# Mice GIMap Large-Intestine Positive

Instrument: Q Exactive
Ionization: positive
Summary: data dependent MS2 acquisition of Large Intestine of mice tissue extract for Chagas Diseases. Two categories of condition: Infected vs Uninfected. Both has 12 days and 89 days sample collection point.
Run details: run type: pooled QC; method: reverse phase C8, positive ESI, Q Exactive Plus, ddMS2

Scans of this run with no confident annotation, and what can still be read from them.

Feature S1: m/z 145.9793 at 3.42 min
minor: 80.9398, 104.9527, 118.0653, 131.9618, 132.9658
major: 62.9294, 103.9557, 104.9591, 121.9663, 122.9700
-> Reads as inorganic or metal-containing ion. Estimated probability 0.80.

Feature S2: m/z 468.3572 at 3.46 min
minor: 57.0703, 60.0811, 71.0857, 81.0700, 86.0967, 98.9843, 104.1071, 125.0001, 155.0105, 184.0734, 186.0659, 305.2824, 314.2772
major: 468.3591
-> Fragments with one fitting formula: 104.1071 C5H14NO+, 86.0967 C5H12N+, 81.0700 C6H9+, 71.0857 C5H11+, 60.0811 C3H10N+, 57.0703 C4H9+. Commonly read as 104.1071 (choline), though other structures fit. Formula: undetermined. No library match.

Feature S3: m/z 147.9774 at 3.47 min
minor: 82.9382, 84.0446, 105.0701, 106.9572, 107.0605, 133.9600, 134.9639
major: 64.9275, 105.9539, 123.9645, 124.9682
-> Reads as inorganic or metal-containing ion. Estimated probability 0.80.

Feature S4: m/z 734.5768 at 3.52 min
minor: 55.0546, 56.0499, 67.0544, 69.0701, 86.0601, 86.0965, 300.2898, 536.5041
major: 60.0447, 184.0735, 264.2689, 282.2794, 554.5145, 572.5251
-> Neutral losses: C6H10O5 to 572.5251, C6H12O6 to 554.5145. Tentative formulas, best first: C40H80NO10+ (score 0.59, explains 100%). Under C40H80NO10+: peaks explained: 572.5251 C34H70NO5+, 554.5145 C34H68NO4+, 536.5041 C34H66NO3+, 300.2898 C18H38NO2+, 282.2794 C18H36NO+, 264.2689 C18H34N+, 86.0965 C5H12N+, 86.0601 C4H8NO+, 69.0701 C5H9+, 67.0544 C5H7+, 60.0447 C2H6NO+, 56.0499 C3H6N+, 55.0546 C4H7+. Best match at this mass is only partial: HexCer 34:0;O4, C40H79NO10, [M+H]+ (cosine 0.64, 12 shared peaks). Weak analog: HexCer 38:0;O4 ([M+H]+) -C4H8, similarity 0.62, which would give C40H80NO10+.

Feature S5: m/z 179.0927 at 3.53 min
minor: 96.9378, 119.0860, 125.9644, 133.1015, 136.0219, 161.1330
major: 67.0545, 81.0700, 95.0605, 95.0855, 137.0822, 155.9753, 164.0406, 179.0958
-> Best ion formula, uncertain: C8H11N4O+. Estimated probability 0.52.
Peak formulas, by exact mass: m/z 137.0822 C6H9N4+ (C2H2O lost); m/z 95.0605 C5H7N2+ (C3H4N2O lost); m/z 81.0700 C6H9+ (C2H2N4O lost); m/z 67.0545 C5H7+

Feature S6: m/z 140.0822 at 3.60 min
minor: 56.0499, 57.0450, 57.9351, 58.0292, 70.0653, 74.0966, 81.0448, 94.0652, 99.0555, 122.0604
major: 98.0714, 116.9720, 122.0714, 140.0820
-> Ion C6H10N3O+, likely [M+H]+ of C6H9N3O; structure open. Estimated probability 0.83.
Peak formulas, by exact mass: m/z 140.0820 C6H10N3O+ (precursor); m/z 122.0714 C6H8N3+ (H2O lost); m/z 99.0555 C4H7N2O+ (C2H3N lost); m/z 98.0714 C4H8N3+ (C2H2O lost); m/z 81.0448 C4H5N2+ (C2H5NO lost); m/z 70.0653 C4H8N+ (C2H2N2O lost); m/z 58.0292 C2H4NO+ (C4H6N2 lost); m/z 57.0450 C2H5N2+ (C4H5NO lost); m/z 56.0499 C3H6N+ (C3H4N2O lost)

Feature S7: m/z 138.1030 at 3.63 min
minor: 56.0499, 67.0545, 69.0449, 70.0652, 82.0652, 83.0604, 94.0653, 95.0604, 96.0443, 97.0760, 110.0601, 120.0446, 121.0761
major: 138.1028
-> Best ion formula, uncertain: C7H12N3+. Estimated probability 0.54.
Peak formulas, by exact mass: m/z 138.1028 C7H12N3+ (precursor); m/z 121.0761 C7H9N2+ (NH3 lost); m/z 97.0760 C5H9N2+ (C2H3N lost); m/z 95.0604 C5H7N2+ (C2H5N lost); m/z 94.0653 C6H8N+ (CH4N2 lost); m/z 83.0604 C4H7N2+ (C3H5N lost); m/z 82.0652 C5H8N+ (C2H4N2 lost); m/z 70.0652 C4H8N+ (C3H4N2 lost); m/z 69.0449 C3H5N2+ (C4H7N lost); m/z 67.0545 C5H7+ (C2H5N3 lost); m/z 56.0499 C3H6N+ (C4H6N2 lost)

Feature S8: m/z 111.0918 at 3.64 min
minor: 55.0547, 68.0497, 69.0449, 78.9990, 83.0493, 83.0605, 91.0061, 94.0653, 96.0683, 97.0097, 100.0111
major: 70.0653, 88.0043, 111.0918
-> Composition C6H11N2+; not identified further.

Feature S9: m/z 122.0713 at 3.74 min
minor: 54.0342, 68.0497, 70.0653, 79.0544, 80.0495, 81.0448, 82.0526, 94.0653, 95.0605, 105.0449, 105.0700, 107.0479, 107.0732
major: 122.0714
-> Composition C6H8N3+; not identified further. Estimated probability 1.00.
Peak formulas, by exact mass: m/z 122.0714 C6H8N3+ (precursor); m/z 105.0449 C6H5N2+ (NH3 lost); m/z 95.0605 C5H7N2+ (HCN lost); m/z 81.0448 C4H5N2+ (C2H3N lost); m/z 80.0495 C5H6N+ (CH2N2 lost); m/z 68.0497 C4H6N+ (C2H2N2 lost); m/z 54.0342 C3H4N+ (C3H4N2 lost)

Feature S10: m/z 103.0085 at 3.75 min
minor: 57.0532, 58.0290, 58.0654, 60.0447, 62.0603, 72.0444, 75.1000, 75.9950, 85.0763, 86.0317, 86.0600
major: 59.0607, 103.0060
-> Formula: undetermined. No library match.

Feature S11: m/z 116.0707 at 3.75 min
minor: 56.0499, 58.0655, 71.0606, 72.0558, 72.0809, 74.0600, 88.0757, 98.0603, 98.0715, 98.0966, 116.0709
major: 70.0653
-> [M+H]+ of C5H9NO2, probably Proline, O=C(O)C1CCCN1. Class: Carboxylic acids and derivatives. Estimated probability 0.81.
Chance of each structure for C5H9NO2 [M+H]+: Proline, O=C(O)C1CCCN1 81%; other 19%
Peak formulas, by exact mass: m/z 116.0709 C5H10NO2+ (precursor); m/z 70.0653 C4H8N+ pyrrolinium (proline/pyrrolidine immonium)

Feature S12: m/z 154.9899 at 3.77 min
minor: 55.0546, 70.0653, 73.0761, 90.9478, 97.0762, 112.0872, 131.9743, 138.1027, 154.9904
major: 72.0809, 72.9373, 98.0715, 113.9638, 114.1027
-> Likely iron adduct ion: FeC4H7N2O+. A better scan would help confirm this. Estimated probability 0.83.

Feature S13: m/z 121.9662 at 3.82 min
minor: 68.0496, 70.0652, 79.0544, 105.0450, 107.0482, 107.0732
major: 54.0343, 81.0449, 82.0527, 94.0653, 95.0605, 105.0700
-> Formula: undetermined. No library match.

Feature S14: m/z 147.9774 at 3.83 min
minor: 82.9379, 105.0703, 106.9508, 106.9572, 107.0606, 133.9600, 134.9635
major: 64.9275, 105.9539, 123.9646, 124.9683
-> Reads as inorganic or metal-containing ion. Estimated probability 0.80.

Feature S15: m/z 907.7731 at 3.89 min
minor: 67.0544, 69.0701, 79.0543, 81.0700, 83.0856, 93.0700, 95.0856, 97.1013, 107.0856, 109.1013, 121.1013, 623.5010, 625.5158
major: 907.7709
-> Ion C57H104NaO6+, likely [M+Na]+ of C57H104O6; structure open. Class: Glycerolipids. Estimated probability 0.95.
Peak formulas, by exact mass: m/z 907.7709 C57H104NaO6+ (precursor); m/z 625.5158 C39H70NaO4+; m/z 623.5010 C39H68NaO4+; m/z 121.1013 C9H13+; m/z 109.1013 C8H13+; m/z 107.0856 C8H11+; m/z 97.1013 C7H13+; m/z 95.0856 C7H11+; m/z 93.0700 C7H9+; m/z 83.0856 C6H11+; m/z 81.0700 C6H9+; m/z 79.0543 C6H7+; m/z 69.0701 C5H9+; m/z 67.0544 C5H7+

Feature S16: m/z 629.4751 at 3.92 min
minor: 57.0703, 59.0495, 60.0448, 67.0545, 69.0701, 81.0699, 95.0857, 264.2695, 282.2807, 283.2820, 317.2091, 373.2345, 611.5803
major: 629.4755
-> Best ion formula, uncertain: C37H66NaO6+.
Peak formulas, by exact mass: m/z 629.4755 C37H66NaO6+ (precursor); m/z 373.2345 C21H34NaO4+; m/z 317.2091 C18H30NaO3+; m/z 95.0857 C7H11+; m/z 81.0699 C6H9+; m/z 69.0701 C5H9+; m/z 67.0545 C5H7+; m/z 59.0495 C3H7O+; m/z 57.0703 C4H9+

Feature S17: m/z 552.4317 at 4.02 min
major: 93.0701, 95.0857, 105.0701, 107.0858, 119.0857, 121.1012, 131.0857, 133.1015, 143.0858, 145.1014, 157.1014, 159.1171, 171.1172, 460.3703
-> Fragments with one fitting formula: 171.1172 C13H15+, 159.1171 C12H15+, 157.1014 C12H13+, 145.1014 C11H13+, 143.0858 C11H11+, 133.1015 C10H13+, 131.0857 C10H11+, 121.1012 C9H13+, 119.0857 C9H11+, 107.0858 C8H11+, 105.0701 C8H9+, 95.0857 C7H11+, 93.0701 C7H9+. Tentative formulas, best first: C38H54N3+ (score 0.18, explains 100%). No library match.

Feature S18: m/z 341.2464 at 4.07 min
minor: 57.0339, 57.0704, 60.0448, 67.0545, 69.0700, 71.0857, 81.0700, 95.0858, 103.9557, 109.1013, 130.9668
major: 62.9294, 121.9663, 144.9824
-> Best ion formula, uncertain: C21H34NaO2+. Another ion of the same compound would help confirm this. Some main peaks are unassigned, so the spectrum may be mixed.

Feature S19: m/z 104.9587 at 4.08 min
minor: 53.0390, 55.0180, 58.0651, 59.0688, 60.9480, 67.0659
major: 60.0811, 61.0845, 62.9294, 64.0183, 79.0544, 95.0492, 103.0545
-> Formula: undetermined. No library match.

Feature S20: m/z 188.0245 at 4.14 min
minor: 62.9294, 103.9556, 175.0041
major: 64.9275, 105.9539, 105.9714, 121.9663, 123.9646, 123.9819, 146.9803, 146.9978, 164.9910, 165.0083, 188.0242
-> Likely iron adduct ion: FeC5H12N2O2+. Estimated probability 0.81.

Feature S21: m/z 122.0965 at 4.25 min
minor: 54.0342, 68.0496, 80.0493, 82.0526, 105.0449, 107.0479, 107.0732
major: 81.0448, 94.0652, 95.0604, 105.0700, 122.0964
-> Ion C8H12N+, likely [M+H]+ of C8H11N; structure open.

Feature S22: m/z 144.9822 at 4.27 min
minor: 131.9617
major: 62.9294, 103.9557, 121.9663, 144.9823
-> Reads as inorganic or metal-containing ion. Estimated probability 0.80.

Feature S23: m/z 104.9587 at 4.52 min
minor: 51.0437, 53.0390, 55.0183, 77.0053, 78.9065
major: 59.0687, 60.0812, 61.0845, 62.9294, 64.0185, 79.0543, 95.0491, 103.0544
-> Formula: undetermined. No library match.

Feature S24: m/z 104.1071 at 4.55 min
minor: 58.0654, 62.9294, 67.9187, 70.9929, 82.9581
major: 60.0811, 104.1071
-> [M]+ of C5H14NO; best candidate, uncertain: Choline, C[N+](C)(C)CCO. Class: Organonitrogen compounds. Estimated probability 0.64.
Chance of each structure for C5H14NO [M]+: Choline, C[N+](C)(C)CCO 64%; other 36%
Peak formulas, by exact mass: m/z 104.1071 C5H14NO+ (precursor); m/z 60.0811 C3H10N+ (C2H4O lost); m/z 58.0654 C3H8N+ (C2H6O lost)

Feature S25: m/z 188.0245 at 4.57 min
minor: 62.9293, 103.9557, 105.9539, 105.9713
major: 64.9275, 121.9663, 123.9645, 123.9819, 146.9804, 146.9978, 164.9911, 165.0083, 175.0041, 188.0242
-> Likely iron adduct ion: FeC5H12N2O2+. Estimated probability 0.81.

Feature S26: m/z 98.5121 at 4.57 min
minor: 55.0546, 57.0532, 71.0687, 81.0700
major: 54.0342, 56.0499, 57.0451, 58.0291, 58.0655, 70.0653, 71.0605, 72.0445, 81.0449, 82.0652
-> Formula: undetermined. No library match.

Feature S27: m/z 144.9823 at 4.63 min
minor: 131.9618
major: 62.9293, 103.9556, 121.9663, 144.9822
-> Reads as inorganic or metal-containing ion. Estimated probability 0.80.

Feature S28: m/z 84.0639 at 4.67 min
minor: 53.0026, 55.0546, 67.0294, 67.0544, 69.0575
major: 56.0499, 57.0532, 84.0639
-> Neutral losses: HCN to 57.0532. Formula: undetermined. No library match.

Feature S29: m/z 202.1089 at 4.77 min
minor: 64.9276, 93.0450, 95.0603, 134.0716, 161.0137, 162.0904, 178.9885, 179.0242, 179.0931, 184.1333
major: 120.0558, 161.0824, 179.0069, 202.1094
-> Best ion formula, uncertain: C10H12N5+. Estimated probability 0.76.
Peak formulas, by exact mass: m/z 202.1094 C10H12N5+ (precursor); m/z 162.0904 C8H10N4+•; m/z 161.0824 C8H9N4+ (C2H3N lost); m/z 134.0716 C7H8N3+ (C3H4N2 lost); m/z 120.0558 C6H6N3+ (C4H6N2 lost); m/z 95.0603 C5H7N2+; m/z 93.0450 C5H5N2+
